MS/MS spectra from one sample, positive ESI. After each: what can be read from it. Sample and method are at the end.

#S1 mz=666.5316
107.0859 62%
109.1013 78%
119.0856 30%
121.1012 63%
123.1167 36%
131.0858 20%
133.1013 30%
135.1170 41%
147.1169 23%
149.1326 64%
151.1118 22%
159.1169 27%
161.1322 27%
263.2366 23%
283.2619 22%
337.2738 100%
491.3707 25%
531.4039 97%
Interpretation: Low-mass fragments fit 161.1322 C12H17+, 159.1169 C12H15+, 151.1118 C10H15O+, 149.1326 C11H17+, 147.1169 C11H15+, 135.1170 C10H15+, 133.1013 C10H13+, 131.0858 C10H11+, 123.1167 C9H15+, 119.0856 C9H11+, 109.1013 C8H13+, 107.0859 C8H11+. RT 474 s.

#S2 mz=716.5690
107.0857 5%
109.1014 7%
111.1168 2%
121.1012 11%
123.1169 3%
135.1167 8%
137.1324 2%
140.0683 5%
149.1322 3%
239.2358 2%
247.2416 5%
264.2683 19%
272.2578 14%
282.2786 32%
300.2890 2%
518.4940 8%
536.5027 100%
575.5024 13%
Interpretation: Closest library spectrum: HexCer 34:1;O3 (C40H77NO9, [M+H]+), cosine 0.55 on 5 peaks; too weak to name it. Low-mass fragments fit 135.1167 C10H15+, 109.1014 C8H13+, 107.0857 C8H11+. RT 477 s.

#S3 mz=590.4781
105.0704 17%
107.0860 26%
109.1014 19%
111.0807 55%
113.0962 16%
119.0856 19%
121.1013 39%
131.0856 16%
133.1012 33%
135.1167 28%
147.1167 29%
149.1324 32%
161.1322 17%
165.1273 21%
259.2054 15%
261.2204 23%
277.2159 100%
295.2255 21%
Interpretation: Low-mass fragments fit 165.1273 C11H17O+, 161.1322 C12H17+, 149.1324 C11H17+, 147.1167 C11H15+, 135.1167 C10H15+, 133.1012 C10H13+, 131.0856 C10H11+, 119.0856 C9H11+, 113.0962 C7H13O+, 111.0807 C7H11O+, 109.1014 C8H13+, 107.0860 C8H11+, 105.0704 C8H9+. RT 481 s.

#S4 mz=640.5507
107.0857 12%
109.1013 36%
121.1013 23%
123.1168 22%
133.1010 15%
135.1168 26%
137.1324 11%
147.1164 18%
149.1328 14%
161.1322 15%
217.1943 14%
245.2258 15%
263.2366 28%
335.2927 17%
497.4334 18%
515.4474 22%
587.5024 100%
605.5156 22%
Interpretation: Low-mass fragments fit 161.1322 C12H17+, 149.1328 C11H17+, 147.1164 C11H15+, 137.1324 C10H17+, 135.1168 C10H15+, 133.1010 C10H13+, 123.1168 C9H15+, 109.1013 C8H13+, 107.0857 C8H11+. RT 488 s.

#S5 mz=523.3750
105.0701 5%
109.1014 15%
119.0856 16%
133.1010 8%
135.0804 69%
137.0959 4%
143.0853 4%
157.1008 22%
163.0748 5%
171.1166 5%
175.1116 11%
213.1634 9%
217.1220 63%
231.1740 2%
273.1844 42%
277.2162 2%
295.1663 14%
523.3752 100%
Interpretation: Low-mass fragments fit 171.1166 C13H15+, 157.1008 C12H13+, 143.0853 C11H11+, 137.0959 C9H13O+, 135.0804 C9H11O+, 133.1010 C10H13+, 119.0856 C9H11+, 109.1014 C8H13+, 105.0701 C8H9+. RT 489 s.

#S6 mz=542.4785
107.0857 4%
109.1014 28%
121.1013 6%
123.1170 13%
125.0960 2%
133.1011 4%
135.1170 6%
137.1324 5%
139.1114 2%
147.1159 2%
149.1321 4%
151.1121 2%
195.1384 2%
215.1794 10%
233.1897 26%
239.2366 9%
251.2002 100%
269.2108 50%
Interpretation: Low-mass fragments fit 135.1170 C10H15+, 123.1170 C9H15+, 109.1014 C8H13+. RT 489 s.

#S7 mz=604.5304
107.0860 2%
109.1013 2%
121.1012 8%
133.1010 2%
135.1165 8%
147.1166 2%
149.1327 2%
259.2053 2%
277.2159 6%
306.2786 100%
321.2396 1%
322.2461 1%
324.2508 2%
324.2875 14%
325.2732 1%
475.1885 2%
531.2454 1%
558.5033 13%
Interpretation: Low-mass fragments fit 135.1165 C10H15+. RT 491 s.

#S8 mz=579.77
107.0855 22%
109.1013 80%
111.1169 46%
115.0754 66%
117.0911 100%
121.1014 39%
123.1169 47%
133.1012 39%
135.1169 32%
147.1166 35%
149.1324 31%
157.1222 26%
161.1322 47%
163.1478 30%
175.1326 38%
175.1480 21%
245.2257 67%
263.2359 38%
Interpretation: Low-mass fragments fit 163.1478 C12H19+, 161.1322 C12H17+, 157.1222 C9H17O2+, 149.1324 C11H17+, 147.1166 C11H15+, 135.1169 C10H15+, 133.1012 C10H13+, 123.1169 C9H15+, 117.0911 C6H13O2+, 115.0754 C6H11O2+, 111.1169 C8H15+, 109.1013 C8H13+, 107.0855 C8H11+. RT 492 s.

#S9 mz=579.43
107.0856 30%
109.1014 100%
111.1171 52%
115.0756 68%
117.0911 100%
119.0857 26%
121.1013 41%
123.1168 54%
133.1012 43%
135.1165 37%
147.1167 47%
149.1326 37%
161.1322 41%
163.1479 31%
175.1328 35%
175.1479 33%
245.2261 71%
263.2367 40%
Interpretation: Low-mass fragments fit 163.1479 C12H19+, 161.1322 C12H17+, 149.1326 C11H17+, 147.1167 C11H15+, 135.1165 C10H15+, 133.1012 C10H13+, 123.1168 C9H15+, 119.0857 C9H11+, 117.0911 C6H13O2+, 115.0756 C6H11O2+, 111.1171 C8H15+, 109.1014 C8H13+, 107.0856 C8H11+. RT 492 s.

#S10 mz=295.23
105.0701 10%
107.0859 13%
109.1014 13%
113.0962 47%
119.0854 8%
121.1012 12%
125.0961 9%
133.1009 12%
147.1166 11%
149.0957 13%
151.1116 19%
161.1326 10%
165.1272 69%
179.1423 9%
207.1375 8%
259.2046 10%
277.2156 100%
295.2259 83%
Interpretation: Unassigned. RT 495 s.

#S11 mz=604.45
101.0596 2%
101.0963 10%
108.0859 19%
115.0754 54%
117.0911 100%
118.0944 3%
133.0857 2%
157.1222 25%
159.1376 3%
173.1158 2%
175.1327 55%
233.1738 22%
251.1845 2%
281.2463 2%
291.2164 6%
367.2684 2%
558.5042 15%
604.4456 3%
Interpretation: Low-mass fragments fit 157.1222 C9H17O2+, 117.0911 C6H13O2+, 115.0754 C6H11O2+, 101.0963 C6H13O+. RT 497 s.

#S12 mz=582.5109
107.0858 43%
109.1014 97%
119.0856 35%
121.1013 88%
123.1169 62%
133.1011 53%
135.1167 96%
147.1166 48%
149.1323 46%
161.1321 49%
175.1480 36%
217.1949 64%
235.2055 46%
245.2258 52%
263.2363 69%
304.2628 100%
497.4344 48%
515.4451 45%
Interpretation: Low-mass fragments fit 161.1321 C12H17+, 149.1323 C11H17+, 147.1166 C11H15+, 135.1167 C10H15+, 133.1011 C10H13+, 123.1169 C9H15+, 119.0856 C9H11+, 109.1014 C8H13+, 107.0858 C8H11+. RT 499 s.

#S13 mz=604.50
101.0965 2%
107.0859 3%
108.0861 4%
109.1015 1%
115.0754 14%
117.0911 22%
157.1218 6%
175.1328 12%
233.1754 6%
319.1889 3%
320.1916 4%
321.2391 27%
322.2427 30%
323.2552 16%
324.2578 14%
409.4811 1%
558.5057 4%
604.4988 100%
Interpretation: Low-mass fragments fit 117.0911 C6H13O2+, 115.0754 C6H11O2+, 107.0859 C8H11+, 101.0965 C6H13O+. RT 502 s.

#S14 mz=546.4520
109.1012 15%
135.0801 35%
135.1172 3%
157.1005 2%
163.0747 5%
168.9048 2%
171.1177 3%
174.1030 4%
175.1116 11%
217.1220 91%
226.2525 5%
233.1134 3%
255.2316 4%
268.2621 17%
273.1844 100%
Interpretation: Low-mass fragments fit 135.0801 C9H11O+, 109.1012 C8H13+. RT 505 s.

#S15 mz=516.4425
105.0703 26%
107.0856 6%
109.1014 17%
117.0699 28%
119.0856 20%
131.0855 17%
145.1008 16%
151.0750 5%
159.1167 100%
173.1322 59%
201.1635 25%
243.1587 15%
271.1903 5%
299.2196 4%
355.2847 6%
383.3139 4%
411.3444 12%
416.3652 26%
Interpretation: Low-mass fragments fit 173.1322 C13H17+, 159.1167 C12H15+, 145.1008 C11H13+, 131.0855 C10H11+, 119.0856 C9H11+, 117.0699 C9H9+, 109.1014 C8H13+, 107.0856 C8H11+, 105.0703 C8H9+. RT 506 s.

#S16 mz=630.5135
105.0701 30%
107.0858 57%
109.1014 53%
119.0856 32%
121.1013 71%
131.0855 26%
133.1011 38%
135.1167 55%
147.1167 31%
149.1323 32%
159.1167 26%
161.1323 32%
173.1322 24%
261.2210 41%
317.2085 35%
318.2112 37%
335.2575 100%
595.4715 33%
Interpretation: Low-mass fragments fit 173.1322 C13H17+, 161.1323 C12H17+, 159.1167 C12H15+, 149.1323 C11H17+, 147.1167 C11H15+, 135.1167 C10H15+, 133.1011 C10H13+, 131.0855 C10H11+, 119.0856 C9H11+, 109.1014 C8H13+, 107.0858 C8H11+, 105.0701 C8H9+. RT 507 s.

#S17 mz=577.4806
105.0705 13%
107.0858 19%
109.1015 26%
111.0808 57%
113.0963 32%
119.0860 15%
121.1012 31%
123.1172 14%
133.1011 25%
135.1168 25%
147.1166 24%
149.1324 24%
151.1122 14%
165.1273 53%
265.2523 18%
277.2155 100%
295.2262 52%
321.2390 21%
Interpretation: Low-mass fragments fit 165.1273 C11H17O+, 151.1122 C10H15O+, 149.1324 C11H17+, 147.1166 C11H15+, 135.1168 C10H15+, 133.1011 C10H13+, 123.1172 C9H15+, 119.0860 C9H11+, 113.0963 C7H13O+, 111.0808 C7H11O+, 109.1015 C8H13+, 107.0858 C8H11+. RT 507 s.

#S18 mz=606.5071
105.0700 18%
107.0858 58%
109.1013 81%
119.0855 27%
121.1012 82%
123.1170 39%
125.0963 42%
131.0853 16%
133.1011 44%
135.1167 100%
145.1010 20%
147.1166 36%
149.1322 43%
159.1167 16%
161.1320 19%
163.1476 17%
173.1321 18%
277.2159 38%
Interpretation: Low-mass fragments fit 173.1321 C13H17+, 163.1476 C12H19+, 161.1320 C12H17+, 159.1167 C12H15+, 149.1322 C11H17+, 147.1166 C11H15+, 145.1010 C11H13+, 135.1167 C10H15+, 133.1011 C10H13+, 131.0853 C10H11+, 125.0963 C8H13O+, 123.1170 C9H15+, 119.0855 C9H11+, 109.1013 C8H13+, 107.0858 C8H11+, 105.0700 C8H9+. RT 509 s.

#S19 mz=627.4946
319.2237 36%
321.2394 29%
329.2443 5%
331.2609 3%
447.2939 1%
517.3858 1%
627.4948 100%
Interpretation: Unknown. RT 510 s.

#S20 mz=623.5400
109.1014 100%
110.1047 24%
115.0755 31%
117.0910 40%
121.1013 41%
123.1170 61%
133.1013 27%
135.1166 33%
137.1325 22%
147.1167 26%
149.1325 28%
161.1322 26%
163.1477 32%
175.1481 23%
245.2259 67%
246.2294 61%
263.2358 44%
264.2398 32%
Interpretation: Ion formula probably C38H72NO5+. What was isolated is the M+1 isotope of that ion. RT 511 s.

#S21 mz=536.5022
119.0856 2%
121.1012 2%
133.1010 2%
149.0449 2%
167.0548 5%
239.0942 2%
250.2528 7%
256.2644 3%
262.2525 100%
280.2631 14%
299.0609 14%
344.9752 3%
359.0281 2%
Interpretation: No confident match or formula. RT 511 s.

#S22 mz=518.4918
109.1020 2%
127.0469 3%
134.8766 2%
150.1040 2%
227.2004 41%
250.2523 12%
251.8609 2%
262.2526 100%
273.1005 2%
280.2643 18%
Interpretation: No annotation. RT 512 s.

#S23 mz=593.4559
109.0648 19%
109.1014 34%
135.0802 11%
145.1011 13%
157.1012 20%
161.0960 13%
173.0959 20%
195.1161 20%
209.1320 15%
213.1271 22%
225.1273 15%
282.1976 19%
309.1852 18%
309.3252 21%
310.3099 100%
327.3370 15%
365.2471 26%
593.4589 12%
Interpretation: Low-mass fragments fit 157.1012 C12H13+, 145.1011 C11H13+, 135.0802 C9H11O+, 109.1014 C8H13+, 109.0648 C7H9O+. RT 514 s.

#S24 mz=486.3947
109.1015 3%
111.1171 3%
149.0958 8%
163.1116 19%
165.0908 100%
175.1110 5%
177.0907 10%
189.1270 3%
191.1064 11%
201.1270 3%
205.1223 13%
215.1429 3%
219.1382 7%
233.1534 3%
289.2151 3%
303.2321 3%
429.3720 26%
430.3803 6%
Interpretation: Low-mass fragments fit 163.1116 C11H15O+, 149.0958 C10H13O+. RT 515 s.

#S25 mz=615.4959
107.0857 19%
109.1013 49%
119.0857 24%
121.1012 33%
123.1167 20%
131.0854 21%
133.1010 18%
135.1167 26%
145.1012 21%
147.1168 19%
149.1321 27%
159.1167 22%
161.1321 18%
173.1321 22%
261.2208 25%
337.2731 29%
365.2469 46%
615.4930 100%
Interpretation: Low-mass fragments fit 173.1321 C13H17+, 161.1321 C12H17+, 159.1167 C12H15+, 149.1321 C11H17+, 147.1168 C11H15+, 145.1012 C11H13+, 135.1167 C10H15+, 133.1010 C10H13+, 131.0854 C10H11+, 123.1167 C9H15+, 119.0857 C9H11+, 109.1013 C8H13+, 107.0857 C8H11+. RT 516 s.

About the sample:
The study covers: Homo sapiens, Felis catus
Mass spectrometer: qExactive
Method: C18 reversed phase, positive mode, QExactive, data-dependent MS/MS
Extract: 70% methanol swab extract
Study: Fermentation Festival Samples GNPS
